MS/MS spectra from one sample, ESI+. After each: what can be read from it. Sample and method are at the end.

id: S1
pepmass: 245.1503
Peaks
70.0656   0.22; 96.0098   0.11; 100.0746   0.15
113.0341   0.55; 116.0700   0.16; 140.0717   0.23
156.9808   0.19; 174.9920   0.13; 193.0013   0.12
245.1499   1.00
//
Best ion formula, uncertain: C11H21N2O4+. This scan alone may not settle the call. Confidence 0.75. RT 0.4 min.
Peaks: 70.0656 = C4H8N+ loss of C7H13NO4; 113.0341 = C4H5N2O2+ loss of C7H16O2; 140.0717 = C7H10NO2+ loss of C4H11NO2; 245.1499 = C11H21N2O4+ (precursor)

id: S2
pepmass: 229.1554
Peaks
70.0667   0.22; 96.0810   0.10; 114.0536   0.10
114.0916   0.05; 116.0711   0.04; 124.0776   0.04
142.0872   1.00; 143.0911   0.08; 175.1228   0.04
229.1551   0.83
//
[M]+ of C11H21N2O3; best candidate, uncertain: Tmap, CC(C(=O)N1CCCC1C(=O)[O-])[N+](C)(C)C. Confidence 0.68. RT 0.5 min.
Peaks: 96.0810 = C6H10N+ loss of C5H11NO3; 114.0916 = C6H12NO+ loss of C5H9NO2; 142.0872 = C7H12NO2+ loss of C4H9NO; 229.1551 = C11H21N2O3+ (precursor)
Ranked candidates: Tmap, CC(C(=O)N1CCCC1C(=O)[O-])[N+](C)(C)C as [M]+ 0.68; C[N+](C)(C)CCC(=O)N1CCCC1C(=O)O as [M]+ (in silico) 0.03; something else 0.29

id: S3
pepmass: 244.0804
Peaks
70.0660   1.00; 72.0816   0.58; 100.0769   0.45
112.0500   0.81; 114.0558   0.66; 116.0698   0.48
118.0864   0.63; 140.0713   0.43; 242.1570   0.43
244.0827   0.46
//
Best ion formula, uncertain: C8H15NNaO6+. This spectrum alone may not be enough to confirm it. Confidence 0.66. RT 0.3 min.
Peaks: 70.0660 = C4H8N+ loss of C4H7NaO6; 72.0816 = C4H10N+ loss of C4H5NaO6; 100.0769 = C5H10NO+ loss of C3H5NaO5; 114.0558 = C5H8NO2+ loss of C3H7NaO4; 118.0864 = C5H12NO2+ loss of C3H3NaO4; 140.0713 = C7H10NO2+ loss of CH5NaO4; 244.0827 = C8H15NNaO6+ (precursor)
Ranked candidates for C8H15NO6 [M+Na]+: N-acetylglucosamine, CC(=O)NC1C(O)OC(CO)C(O)C1O 0.16; CN(C=O)C1C(O)OC(CO)C(O)C1O 0.09; N-Acetyl-D-Mannosamine, CC(=O)NC(C=O)C(O)C(O)C(O)CO 0.06; something else 0.69

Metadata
Species: Acinonyx jubatus
MS platform: maXis
Preparation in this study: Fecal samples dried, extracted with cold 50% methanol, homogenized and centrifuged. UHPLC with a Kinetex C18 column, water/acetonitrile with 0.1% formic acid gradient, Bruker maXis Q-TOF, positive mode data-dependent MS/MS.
Run details: method: C18 UHPLC, maXis Q-TOF, positive mode; extract: 50% methanol; material: feces; treatment: diet transition phase 2
Title: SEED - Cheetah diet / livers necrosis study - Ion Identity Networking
